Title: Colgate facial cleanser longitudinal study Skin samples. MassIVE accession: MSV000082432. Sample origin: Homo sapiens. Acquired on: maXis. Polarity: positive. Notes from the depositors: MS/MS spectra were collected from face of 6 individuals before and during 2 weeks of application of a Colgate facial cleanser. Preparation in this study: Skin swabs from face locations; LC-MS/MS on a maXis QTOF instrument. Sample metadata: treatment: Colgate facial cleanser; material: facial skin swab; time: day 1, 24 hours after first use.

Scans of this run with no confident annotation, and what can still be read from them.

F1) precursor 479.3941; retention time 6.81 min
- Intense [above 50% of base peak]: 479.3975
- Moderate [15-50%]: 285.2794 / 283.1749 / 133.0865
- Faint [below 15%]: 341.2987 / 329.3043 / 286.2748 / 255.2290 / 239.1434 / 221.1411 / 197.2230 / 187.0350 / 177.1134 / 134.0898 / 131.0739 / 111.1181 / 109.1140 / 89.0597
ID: C26H55O7+; most likely C26H54O7 as [M+H]+. No structure assigned.

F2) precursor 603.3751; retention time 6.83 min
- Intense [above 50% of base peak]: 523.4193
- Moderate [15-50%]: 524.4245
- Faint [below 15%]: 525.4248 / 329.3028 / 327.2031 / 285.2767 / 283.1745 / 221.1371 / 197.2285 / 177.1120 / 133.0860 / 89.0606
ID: Tentatively CCCCCCCCCCCCCCOCCOCCOCCOCCOCCOCCOCCOS(=O)(=O)O or a related isomer (C28H58O11S, [M+H]+). Confidence 0.52.
Possible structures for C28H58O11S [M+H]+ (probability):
  CCCCCCCCCCCCCCOCCOCCOCCOCCOCCOCCOCCOS(=O)(=O)O 52%
  not listed 48%
Assigned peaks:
  133.0860 C6H13O3+
  177.1120 C8H17O4+
  285.2767 C18H37O2+
  327.2031 C14H31O8+
  329.3028 C20H41O3+
  523.4193 C28H59O8+

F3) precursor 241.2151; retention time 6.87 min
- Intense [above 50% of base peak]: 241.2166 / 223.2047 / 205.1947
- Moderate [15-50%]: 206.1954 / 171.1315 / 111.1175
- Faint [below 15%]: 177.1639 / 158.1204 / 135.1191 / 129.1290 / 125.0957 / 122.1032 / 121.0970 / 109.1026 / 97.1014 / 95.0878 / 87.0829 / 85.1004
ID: Ion formula C15H29O2+; adduct and structure open. This scan alone may not settle the call. Confidence 0.95.
Assigned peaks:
  85.1004 C6H13+
  97.1014 C7H13+
  111.1175 C8H15+
  125.0957 C8H13O+
  177.1639 C13H21+
  205.1947 C15H25+
  223.2047 C15H27O+
  241.2166 C15H29O2+ (precursor)

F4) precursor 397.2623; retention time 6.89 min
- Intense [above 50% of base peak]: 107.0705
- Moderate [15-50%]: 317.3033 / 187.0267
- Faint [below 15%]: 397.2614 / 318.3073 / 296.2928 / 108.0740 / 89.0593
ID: Tentatively 2-(2-pentadecoxyethoxy)ethyl hydrogen sulfate, CCCCCCCCCCCCCCCOCCOCCOS(=O)(=O)O or a related isomer (C19H40O6S, [M+H]+). Confidence 0.62.
Possible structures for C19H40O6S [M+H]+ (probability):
  2-(2-pentadecoxyethoxy)ethyl hydrogen sulfate, CCCCCCCCCCCCCCCOCCOCCOS(=O)(=O)O 62%
  not listed 38%
Assigned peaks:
  89.0593 C4H9O2+
  107.0705 C4H11O3+
  187.0267 C4H11O6S+
  317.3033 C19H41O3+
  397.2614 C19H41O6S+ (precursor)

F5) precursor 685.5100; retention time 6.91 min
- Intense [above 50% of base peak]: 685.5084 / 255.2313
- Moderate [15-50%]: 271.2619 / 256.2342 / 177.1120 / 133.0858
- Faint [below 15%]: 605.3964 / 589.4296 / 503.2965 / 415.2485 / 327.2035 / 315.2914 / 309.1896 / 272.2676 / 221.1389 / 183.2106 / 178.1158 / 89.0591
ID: C35H73O12+; most likely C35H72O12 as [M+H]+. No structure assigned. Confidence 0.77.
Possible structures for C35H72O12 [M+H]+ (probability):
  CCCCCCCCCCCCCOCCOCCOCCOCCOCCOCCOCCOCCOCCOCCOCCO 32%
  not listed 68%
Assigned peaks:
  89.0591 C4H9O2+
  133.0858 C6H13O3+
  177.1120 C8H17O4+
  183.2106 C13H27+
  221.1389 C10H21O5+
  255.2313 C16H31O2+
  271.2619 C17H35O2+
  309.1896 C14H29O7+
  315.2914 C19H39O3+
  327.2035 C14H31O8+
  589.4296 C32H61O9+
  685.5084 C35H73O12+ (precursor)

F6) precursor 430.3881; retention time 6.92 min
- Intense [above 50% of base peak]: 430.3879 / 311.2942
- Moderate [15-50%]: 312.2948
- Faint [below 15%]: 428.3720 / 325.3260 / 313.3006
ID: Tentatively bis(2-hydroxyethyl)-methyl-(2-octadecanoyloxyethyl)azanium, CCCCCCCCCCCCCCCCCC(=O)OCC[N+](C)(CCO)CCO or a related isomer (C25H52NO4, [M]+). Confidence 0.62.
Possible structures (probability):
  bis(2-hydroxyethyl)-methyl-(2-octadecanoyloxyethyl)azanium, CCCCCCCCCCCCCCCCCC(=O)OCC[N+](C)(CCO)CCO as [M]+ 62%
  2-(2-prop-2-enoxyethoxy)ethyl octadecanoate, C=CCOCCOCCOC(=O)CCCCCCCCCCCCCCCCC as [M+NH4]+ 4%
  2-[2-[2-(methylamino)ethoxy]ethoxy]ethyl octadecanoate, CCCCCCCCCCCCCCCCCC(=O)OCCOCCOCCNC as [M+H]+ 3%
  not listed 31%
Assigned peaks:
  311.2942 C20H39O2+
  430.3879 C25H52NO4+ (precursor)

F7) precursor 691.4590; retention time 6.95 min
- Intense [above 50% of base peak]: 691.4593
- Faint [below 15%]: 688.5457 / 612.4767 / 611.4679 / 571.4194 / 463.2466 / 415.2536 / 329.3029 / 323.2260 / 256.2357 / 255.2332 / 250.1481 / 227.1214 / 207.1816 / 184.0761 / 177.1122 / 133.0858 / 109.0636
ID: Tentatively CCCCCCCCCCCCCC(=O)OCCOCCOCCOCCOCCOCCOCCOCCOCCOCCO or a related isomer (C34H68O12, [M+Na]+). Another ion of the same compound would help confirm this. Confidence 0.55.
Assigned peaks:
  109.0636 C7H9O+
  133.0858 C6H13O3+
  177.1122 C8H17O4+
  255.2332 C16H31O2+
  329.3029 C20H41O3+
  415.2536 C18H39O10+
  611.4679 C32H67O10+
  691.4593 C34H68NaO12+ (precursor)

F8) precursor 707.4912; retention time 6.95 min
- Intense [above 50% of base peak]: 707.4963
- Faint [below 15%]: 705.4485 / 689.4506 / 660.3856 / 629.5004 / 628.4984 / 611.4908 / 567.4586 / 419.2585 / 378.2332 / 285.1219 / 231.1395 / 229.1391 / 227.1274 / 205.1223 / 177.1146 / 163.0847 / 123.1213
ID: Ion formula C35H72NaO12+; adduct and structure open. Another ion of the same compound would help confirm this.

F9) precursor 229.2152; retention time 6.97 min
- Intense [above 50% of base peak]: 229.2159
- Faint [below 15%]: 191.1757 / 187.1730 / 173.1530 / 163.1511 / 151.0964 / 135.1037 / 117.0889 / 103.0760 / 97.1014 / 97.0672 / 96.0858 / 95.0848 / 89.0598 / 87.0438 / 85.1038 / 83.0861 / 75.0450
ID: Ion formula C14H29O2+; adduct and structure open. Likely class: Fatty Acyls. This scan alone may not settle the call. Confidence 0.98.
Assigned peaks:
  75.0450 C3H7O2+
  83.0861 C6H11+
  87.0438 C4H7O2+
  95.0848 C7H11+
  97.1014 C7H13+
  103.0760 C5H11O2+
  173.1530 C10H21O2+
  229.2159 C14H29O2+ (precursor)

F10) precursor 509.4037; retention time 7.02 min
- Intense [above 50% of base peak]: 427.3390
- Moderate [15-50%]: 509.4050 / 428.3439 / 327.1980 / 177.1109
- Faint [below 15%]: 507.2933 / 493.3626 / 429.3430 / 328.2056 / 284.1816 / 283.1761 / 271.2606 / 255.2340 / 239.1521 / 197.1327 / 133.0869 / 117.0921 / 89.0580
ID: Tentative composition C27H57O8+. Confidence 0.63.
Possible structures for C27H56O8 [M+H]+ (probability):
  CCCCCCCC(CCCCC)OCCOCCOCCOCCOCCOCCOCCO 7%
  CCCCCCCCC(CCCC)OCCOCCOCCOCCOCCOCCOCCO 7%
  CCCCCCCCCCCCC(COCCOCCOCCOCCOCCOCCO)OC 6%
  CC(C)CCCCCCCCCCOCCOCCOCCOCCOCCOCCOCCO 6%
  CCCCCCCCOCCOCCOCCOCCOCCOCCOCCOCCCCC 5%
  not listed 69%
Assigned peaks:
  271.2606 C17H35O2+
  283.1761 C12H27O7+
  427.3390 C25H47O5+
  509.4050 C27H57O8+ (precursor)

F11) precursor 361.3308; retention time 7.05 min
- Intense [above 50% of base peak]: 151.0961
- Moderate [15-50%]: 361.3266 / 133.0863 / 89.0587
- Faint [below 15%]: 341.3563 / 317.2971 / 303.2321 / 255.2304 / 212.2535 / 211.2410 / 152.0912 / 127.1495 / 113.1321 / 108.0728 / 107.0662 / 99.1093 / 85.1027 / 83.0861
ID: Tentatively 2-[2-(2-pentadecoxyethoxy)ethoxy]ethanol, CCCCCCCCCCCCCCCOCCOCCOCCO or a related isomer (C21H44O4, [M+H]+). This scan alone may not settle the call. Confidence 0.51.
Possible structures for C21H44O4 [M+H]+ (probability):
  2-[2-(2-pentadecoxyethoxy)ethoxy]ethanol, CCCCCCCCCCCCCCCOCCOCCOCCO 51%
  2-[2-[2-(2-methyltetradecan-3-yloxy)ethoxy]ethoxy]ethanol, CCCCCCCCCCCC(OCCOCCOCCO)C(C)C 3%
  not listed 46%
Assigned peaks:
  83.0861 C6H11+
  113.1321 C8H17+
  151.0961 C6H15O4+
  211.2410 C15H31+
  361.3266 C21H45O4+ (precursor)

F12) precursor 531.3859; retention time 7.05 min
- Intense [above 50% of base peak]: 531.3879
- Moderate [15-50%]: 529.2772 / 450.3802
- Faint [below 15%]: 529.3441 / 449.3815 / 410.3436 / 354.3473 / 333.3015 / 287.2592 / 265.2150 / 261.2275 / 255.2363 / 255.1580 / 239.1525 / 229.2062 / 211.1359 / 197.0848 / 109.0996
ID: Tentative composition C27H56NaO8+. Another ion of the same compound would help confirm this.

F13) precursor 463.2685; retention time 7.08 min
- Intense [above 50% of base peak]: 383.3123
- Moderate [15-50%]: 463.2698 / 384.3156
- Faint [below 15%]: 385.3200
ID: Likely 2-[2-(2-pentadecoxyethoxy)ethoxy]ethyl hydrogen sulfate, CCCCCCCCCCCCCCCOCCOCCOCCOS(=O)(=O)O or a close isomer (C21H44O7S, [M+Na]+). Confidence 0.71.
Possible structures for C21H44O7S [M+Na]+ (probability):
  2-[2-(2-pentadecoxyethoxy)ethoxy]ethyl hydrogen sulfate, CCCCCCCCCCCCCCCOCCOCCOCCOS(=O)(=O)O 71%
  not listed 29%
Assigned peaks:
  383.3123 C21H44NaO4+
  463.2698 C21H44NaO7S+ (precursor)

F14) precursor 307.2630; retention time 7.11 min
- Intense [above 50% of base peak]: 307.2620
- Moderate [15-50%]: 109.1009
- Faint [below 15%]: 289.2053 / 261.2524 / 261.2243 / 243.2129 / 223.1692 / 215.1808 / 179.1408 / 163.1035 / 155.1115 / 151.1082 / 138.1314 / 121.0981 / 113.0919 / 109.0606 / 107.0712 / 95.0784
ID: C20H35O2+; most likely C20H34O2 as [M+H]+. No structure assigned.

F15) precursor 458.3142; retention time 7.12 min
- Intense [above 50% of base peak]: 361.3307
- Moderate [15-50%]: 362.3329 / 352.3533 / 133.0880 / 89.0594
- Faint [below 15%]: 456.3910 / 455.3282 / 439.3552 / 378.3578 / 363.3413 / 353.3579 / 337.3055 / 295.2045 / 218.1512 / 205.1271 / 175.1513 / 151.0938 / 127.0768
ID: Tentative composition C21H48NO7S+. Confidence 0.58.
Possible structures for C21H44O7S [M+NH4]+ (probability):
  2-[2-(2-pentadecoxyethoxy)ethoxy]ethyl hydrogen sulfate, CCCCCCCCCCCCCCCOCCOCCOCCOS(=O)(=O)O 38%
  not listed 62%
Assigned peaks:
  89.0594 C4H9O2+
  175.1513 C10H23S+
  361.3307 C21H45O4+

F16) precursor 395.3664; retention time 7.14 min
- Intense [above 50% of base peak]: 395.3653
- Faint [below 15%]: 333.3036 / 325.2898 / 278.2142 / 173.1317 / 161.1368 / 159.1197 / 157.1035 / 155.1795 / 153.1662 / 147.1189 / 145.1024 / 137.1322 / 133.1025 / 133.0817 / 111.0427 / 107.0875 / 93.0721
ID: Tentative composition C29H47+. This scan alone may not settle the call.

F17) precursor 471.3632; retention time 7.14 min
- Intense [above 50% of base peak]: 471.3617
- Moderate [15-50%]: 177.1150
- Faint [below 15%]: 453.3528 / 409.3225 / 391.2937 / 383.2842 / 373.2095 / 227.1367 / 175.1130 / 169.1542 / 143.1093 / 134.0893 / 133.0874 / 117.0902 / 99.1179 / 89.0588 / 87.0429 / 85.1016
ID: Neutral losses: H2O to 453.3528. By mass alone: 99.1179 C7H15+, 89.0588 C4H9O2+, 87.0429 C4H7O2+, 85.1016 C6H13+. Commonly read as 89.0588 (polyethylene glycol unit), though other structures fit. No confident formula. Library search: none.

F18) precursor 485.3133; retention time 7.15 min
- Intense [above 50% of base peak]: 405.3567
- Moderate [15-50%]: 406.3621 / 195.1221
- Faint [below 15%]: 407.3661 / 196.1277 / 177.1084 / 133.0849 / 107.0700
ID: Tentatively CCCCCCCCCCCCCCCOCCOCCOCCOCCOS(=O)(=O)O or a related isomer (C23H48O8S, [M+H]+). Confidence 0.52.
Possible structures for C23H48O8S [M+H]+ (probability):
  CCCCCCCCCCCCCCCOCCOCCOCCOCCOS(=O)(=O)O 52%
  not listed 48%
Assigned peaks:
  133.0849 C6H13O3+
  195.1221 C8H19O5+
  405.3567 C23H49O5+

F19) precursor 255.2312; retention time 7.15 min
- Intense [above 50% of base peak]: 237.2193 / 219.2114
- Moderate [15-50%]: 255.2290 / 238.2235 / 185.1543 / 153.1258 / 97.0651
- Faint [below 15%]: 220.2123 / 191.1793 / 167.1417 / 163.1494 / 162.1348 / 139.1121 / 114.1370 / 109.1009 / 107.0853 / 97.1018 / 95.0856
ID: C16H31O2+; most likely C16H30O2 as [M+H]+. No structure assigned. Confidence 0.84.
Assigned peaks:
  95.0856 C7H11+
  97.0651 C6H9O+
  97.1018 C7H13+
  107.0853 C8H11+
  109.1009 C8H13+
  139.1121 C9H15O+
  167.1417 C11H19O+
  185.1543 C11H21O2+
  191.1793 C14H23+
  219.2114 C16H27+
  237.2193 C16H29O+
  255.2290 C16H31O2+ (precursor)

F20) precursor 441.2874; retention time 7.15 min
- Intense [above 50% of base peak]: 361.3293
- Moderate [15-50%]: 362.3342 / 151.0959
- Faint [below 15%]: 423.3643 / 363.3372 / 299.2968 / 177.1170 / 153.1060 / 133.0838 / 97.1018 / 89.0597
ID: Tentatively 2-[2-(2-pentadecoxyethoxy)ethoxy]ethyl hydrogen sulfate, CCCCCCCCCCCCCCCOCCOCCOCCOS(=O)(=O)O or a related isomer (C21H44O7S, [M+H]+). This scan alone may not settle the call. Confidence 0.61.
Possible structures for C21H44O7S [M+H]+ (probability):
  2-[2-(2-pentadecoxyethoxy)ethoxy]ethyl hydrogen sulfate, CCCCCCCCCCCCCCCOCCOCCOCCOS(=O)(=O)O 61%
  not listed 39%
Assigned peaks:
  89.0597 C4H9O2+
  151.0959 C6H15O4+
  361.3293 C21H45O4+

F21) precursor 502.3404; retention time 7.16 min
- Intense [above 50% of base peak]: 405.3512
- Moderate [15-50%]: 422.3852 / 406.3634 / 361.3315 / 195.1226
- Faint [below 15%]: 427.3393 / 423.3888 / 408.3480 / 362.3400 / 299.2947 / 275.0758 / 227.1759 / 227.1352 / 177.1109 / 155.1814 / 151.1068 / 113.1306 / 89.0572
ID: Ion formula C23H52NO8S+; adduct and structure open. This scan alone may not settle the call.

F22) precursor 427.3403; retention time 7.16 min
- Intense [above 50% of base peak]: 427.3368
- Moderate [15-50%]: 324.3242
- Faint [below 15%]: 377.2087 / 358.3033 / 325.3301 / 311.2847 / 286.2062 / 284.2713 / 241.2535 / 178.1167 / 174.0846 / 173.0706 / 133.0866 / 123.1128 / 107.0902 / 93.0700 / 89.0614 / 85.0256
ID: Tentative composition C23H48NaO5+. Another ion of the same compound would help confirm this.

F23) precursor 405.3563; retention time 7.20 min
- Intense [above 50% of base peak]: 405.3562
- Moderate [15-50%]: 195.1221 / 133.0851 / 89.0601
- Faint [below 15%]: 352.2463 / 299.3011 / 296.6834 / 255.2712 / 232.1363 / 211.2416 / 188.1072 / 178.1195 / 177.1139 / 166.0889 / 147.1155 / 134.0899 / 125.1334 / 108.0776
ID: Tentatively 2-[2-[2-(2-pentadecoxyethoxy)ethoxy]ethoxy]ethanol, CCCCCCCCCCCCCCCOCCOCCOCCOCCO or a related isomer (C23H48O5, [M+H]+). Confidence 0.60.
Possible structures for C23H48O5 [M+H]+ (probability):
  2-[2-[2-(2-pentadecoxyethoxy)ethoxy]ethoxy]ethanol, CCCCCCCCCCCCCCCOCCOCCOCCOCCO 60%
  not listed 40%
Assigned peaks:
  125.1334 C9H17+
  147.1155 C11H15+
  195.1221 C8H19O5+
  211.2416 C15H31+
  405.3562 C23H49O5+ (precursor)

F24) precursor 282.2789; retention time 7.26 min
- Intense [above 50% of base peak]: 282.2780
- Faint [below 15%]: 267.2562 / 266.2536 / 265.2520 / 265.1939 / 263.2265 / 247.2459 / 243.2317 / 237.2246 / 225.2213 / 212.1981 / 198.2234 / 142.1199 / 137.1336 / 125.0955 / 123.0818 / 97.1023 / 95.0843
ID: Tentative composition C18H36NO+.

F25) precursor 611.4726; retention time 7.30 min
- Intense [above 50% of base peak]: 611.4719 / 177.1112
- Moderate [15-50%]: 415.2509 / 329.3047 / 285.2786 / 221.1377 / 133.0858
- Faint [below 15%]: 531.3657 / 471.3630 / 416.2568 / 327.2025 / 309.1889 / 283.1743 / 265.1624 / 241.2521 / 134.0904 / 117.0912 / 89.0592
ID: C32H67O10+; most likely C32H66O10 as [M+H]+. No structure assigned. This scan alone may not settle the call. Confidence 0.76.
Possible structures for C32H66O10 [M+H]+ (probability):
  CCCCCCCCCCCCCCOCCOCCOCCOCCOCCOCCOCCOCCOCCO 27%
  CC(C)(C)OCCCCCCCCCCCCOCCOCCOCCOCCOCCOCCOCCOCCO 6%
  CCCCCCCCCCCCOCCCCOCCOCCOCCOCCOCCOCCOCCOCCO 3%
  CCCCCCCCCCCCOCC(CC)OCCOCCOCCOCCOCCOCCOCCOCCO 3%
  CCCCCCCCCCCCOCCC(C)OCCOCCOCCOCCOCCOCCOCCOCCO 3%
  not listed 58%
Assigned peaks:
  89.0592 C4H9O2+
  117.0912 C6H13O2+
  133.0858 C6H13O3+
  177.1112 C8H17O4+
  221.1377 C10H21O5+
  241.2521 C16H33O+
  265.1624 C12H25O6+
  283.1743 C12H27O7+
  285.2786 C18H37O2+
  309.1889 C14H29O7+
  327.2025 C14H31O8+
  329.3047 C20H41O3+
  415.2509 C18H39O10+
  611.4719 C32H67O10+ (precursor)
